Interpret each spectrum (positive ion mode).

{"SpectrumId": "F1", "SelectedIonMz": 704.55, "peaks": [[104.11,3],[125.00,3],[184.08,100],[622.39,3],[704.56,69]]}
Probably PC O-31:1, C39H78NO7P, as [M+H]+. Estimated probability 0.84. Eluted at 0.9 min.

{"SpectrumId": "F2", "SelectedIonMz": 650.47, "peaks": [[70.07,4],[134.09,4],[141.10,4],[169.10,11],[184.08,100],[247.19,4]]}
Tentatively the lipid PC 26:0 (C34H68NO8P, [M+H]+). Estimated probability 0.61. Eluted at 2.1 min.

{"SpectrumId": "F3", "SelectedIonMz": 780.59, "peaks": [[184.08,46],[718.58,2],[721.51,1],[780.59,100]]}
Ion formula probably C45H83NO7P+. A better scan would help confirm this. Eluted at 0.9 min.

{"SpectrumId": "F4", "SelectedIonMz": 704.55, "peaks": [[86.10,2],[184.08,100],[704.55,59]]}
Ion formula probably C39H79NO7P+. A better scan would help confirm this. Eluted at 1.0 min.

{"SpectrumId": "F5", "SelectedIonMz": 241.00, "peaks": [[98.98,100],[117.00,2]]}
Reads as inorganic or metal-containing ion. Estimated probability 0.80. Eluted at 3.0 min.

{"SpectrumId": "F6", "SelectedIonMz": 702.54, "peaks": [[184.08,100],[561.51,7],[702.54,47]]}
Ion formula probably C39H77NO7P+. Eluted at 1.2 min.

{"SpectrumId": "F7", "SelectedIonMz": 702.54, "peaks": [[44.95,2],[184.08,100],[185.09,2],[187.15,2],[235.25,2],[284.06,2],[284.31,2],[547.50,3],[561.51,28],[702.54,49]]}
Ion formula probably C39H77NO7P+. A better scan would help confirm this. Eluted at 1.1 min.

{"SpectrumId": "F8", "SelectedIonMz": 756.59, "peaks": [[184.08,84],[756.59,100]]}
Ion formula probably C43H83NO7P+. A better scan would help confirm this. Eluted at 0.9 min.

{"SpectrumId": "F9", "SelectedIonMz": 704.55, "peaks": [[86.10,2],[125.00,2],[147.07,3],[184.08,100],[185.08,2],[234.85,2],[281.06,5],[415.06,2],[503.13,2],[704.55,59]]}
Ion formula probably C39H79NO7P+. Eluted at 0.9 min.

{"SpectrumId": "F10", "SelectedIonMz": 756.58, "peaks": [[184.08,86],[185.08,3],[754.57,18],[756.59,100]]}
Ion formula probably C43H83NO7P+. A better scan would help confirm this. Eluted at 0.8 min.

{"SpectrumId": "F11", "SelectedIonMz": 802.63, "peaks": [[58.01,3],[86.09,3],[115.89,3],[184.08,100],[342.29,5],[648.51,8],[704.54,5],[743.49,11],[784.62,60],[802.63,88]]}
Tentatively the lipid PC 37:1 (C45H88NO8P, [M+H]+). Estimated probability 0.57. Eluted at 2.0 min.

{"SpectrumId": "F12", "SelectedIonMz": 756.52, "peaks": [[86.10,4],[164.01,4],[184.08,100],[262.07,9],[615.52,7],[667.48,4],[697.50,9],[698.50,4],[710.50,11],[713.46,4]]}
Probably PC O-32:1, C40H80NO7P, as [M+K]+. Another ion of the same compound would help confirm this. Estimated probability 0.85. Eluted at 2.2 min.

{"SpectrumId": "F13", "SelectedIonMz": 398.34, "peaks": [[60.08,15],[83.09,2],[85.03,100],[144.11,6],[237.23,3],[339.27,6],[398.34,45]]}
Ion formula probably C27H44NO+. This spectrum alone may not be enough to confirm it. Eluted at 2.5 min.

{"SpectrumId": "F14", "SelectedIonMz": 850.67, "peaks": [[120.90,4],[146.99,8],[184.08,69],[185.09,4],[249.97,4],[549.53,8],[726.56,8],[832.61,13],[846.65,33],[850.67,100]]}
Tentatively the lipid PC O-42:5 (C50H92NO7P, [M+H]+). A better scan would help confirm this. Estimated probability 0.67. Eluted at 2.0 min.

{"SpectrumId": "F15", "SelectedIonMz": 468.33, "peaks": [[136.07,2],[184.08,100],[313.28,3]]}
Ion formula probably C23H51NO4PS+. A better scan would help confirm this. Estimated probability 0.72. Eluted at 2.8 min.
Chance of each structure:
  CCCCCCCCCCCCCCCCSCCOP(=O)([O-])OCC[N+](C)(C)C as [M+H]+, p=0.11
  CCCCCCCCCCCCCCCSCCCOP(=O)(O)OCC[N+](C)(C)C as [M+H]+, p=0.03
  other, p=0.86

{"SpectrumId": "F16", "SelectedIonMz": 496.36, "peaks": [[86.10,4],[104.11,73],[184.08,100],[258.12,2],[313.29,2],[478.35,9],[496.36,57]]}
Ion formula probably C28H50NO6+. This spectrum alone may not be enough to confirm it. Estimated probability 0.78. Eluted at 2.9 min.

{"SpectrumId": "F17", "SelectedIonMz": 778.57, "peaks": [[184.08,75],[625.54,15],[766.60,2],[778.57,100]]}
Ion formula probably C43H82NNaO7P+. Another ion of the same compound would help confirm this. Eluted at 0.8 min.

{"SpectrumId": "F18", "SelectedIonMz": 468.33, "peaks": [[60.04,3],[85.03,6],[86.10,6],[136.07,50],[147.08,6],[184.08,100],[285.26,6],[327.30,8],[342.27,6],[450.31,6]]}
Ion formula probably C26H46NO6+. This spectrum alone may not be enough to confirm it. The spectrum may be mixed. Eluted at 2.8 min.

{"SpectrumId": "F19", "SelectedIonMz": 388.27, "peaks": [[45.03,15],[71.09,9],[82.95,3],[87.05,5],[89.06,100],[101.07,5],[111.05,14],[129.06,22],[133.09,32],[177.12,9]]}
Ion formula probably C20H38NO6+. Another ion of the same compound would help confirm this. Eluted at 1.3 min.

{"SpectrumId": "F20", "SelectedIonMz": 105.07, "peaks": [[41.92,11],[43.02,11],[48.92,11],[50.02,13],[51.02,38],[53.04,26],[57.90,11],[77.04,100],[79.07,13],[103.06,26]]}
Ion formula probably C5H13S+. Eluted at 0.6 min.

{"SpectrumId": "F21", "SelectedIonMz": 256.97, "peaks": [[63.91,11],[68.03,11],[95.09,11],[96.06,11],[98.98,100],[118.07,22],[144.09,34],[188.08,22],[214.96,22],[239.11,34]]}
Reads as inorganic or metal-containing ion. A better scan would help confirm this. Estimated probability 0.78. Eluted at 3.0 min.

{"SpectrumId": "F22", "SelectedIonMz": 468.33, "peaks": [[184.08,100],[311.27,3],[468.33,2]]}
Ion formula probably C23H51NO4PS+. A better scan would help confirm this. Estimated probability 0.72. Eluted at 2.9 min.
Chance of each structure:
  CCCCCCCCCCCCCCCCSCCOP(=O)([O-])OCC[N+](C)(C)C as [M+H]+, p=0.11
  CCCCCCCCCCCCCCCSCCCOP(=O)(O)OCC[N+](C)(C)C as [M+H]+, p=0.03
  other, p=0.86

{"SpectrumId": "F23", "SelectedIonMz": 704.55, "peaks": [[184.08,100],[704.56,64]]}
Ion formula probably C39H79NO7P+. A better scan would help confirm this. Eluted at 1.1 min.

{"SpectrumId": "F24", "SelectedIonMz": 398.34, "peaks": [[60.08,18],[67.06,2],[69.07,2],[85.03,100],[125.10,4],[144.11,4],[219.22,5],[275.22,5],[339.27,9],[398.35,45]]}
Ion formula probably C27H44NO+. This spectrum alone may not be enough to confirm it. Eluted at 2.4 min.

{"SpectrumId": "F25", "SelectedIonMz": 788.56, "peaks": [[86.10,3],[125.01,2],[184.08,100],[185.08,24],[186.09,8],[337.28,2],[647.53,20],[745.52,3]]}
Ion formula probably C46H79NO7P+. Eluted at 2.1 min.

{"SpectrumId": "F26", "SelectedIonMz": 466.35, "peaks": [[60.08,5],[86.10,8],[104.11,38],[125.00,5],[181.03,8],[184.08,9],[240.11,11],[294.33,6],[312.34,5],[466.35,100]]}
Ion formula probably C27H48NO5+. This spectrum alone may not be enough to confirm it. Estimated probability 0.76. Eluted at 2.7 min.

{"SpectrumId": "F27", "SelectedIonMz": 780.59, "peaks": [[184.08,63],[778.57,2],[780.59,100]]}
Ion formula probably C45H83NO7P+. A better scan would help confirm this. Eluted at 0.8 min.

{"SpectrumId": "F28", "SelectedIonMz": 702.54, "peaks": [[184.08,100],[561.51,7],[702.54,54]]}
Ion formula probably C39H77NO7P+. A better scan would help confirm this. Eluted at 1.2 min.

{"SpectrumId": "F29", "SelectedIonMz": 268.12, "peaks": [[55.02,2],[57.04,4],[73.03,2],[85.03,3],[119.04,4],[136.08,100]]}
Ion formula probably C9H14N7O3+. Estimated probability 0.54. Eluted at 2.7 min.

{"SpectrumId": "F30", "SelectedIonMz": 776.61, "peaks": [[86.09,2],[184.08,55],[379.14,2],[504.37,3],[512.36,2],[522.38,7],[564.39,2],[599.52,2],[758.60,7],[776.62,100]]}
Ion formula probably C43H87NO8P+. A better scan would help confirm this. Eluted at 2.3 min.

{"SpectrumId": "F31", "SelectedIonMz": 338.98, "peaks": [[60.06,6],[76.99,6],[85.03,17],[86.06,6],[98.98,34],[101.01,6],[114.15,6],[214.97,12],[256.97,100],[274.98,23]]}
Reads as inorganic or metal-containing ion. A better scan would help confirm this. Estimated probability 0.78. Eluted at 3.0 min.

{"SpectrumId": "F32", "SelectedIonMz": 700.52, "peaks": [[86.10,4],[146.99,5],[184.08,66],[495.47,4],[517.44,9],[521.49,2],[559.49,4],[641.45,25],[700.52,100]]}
Composition C37H76NNaO7P+; not identified further. Likely class: Glycerophospholipids. A better scan would help confirm this. Estimated probability 0.90. Eluted at 1.9 min.

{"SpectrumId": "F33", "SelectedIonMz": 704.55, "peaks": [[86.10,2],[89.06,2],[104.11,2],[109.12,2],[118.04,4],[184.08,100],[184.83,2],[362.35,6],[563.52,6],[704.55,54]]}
Ion formula probably C39H79NO7P+. A better scan would help confirm this. Eluted at 0.8 min.

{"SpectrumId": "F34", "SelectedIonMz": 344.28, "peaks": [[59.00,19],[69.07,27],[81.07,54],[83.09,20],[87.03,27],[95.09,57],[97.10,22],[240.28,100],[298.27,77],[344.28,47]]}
Ion formula probably C19H38NO4+. This spectrum alone may not be enough to confirm it. Eluted at 0.7 min.

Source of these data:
Organism or sample type: Homo sapiens
Instrument: ABI Sciex 6600 TripleTOF
Preparation in this study: Cells extracted with acetonitrile:methanol:water 2:2:1 with labeled internal standards, homogenized, sonicated, dried, reconstituted in 50% acetonitrile; HILIC (BEH Amide) UPLC with TripleTOF 6600 IDA, positive mode.
Run details: strain: MCF-7; genotype: wild type; material: breast cancer cells; chromatography: Reversed phase; ACQUITY UPLC BEH Amide (100 x 2.1mm,1.7um)
Title: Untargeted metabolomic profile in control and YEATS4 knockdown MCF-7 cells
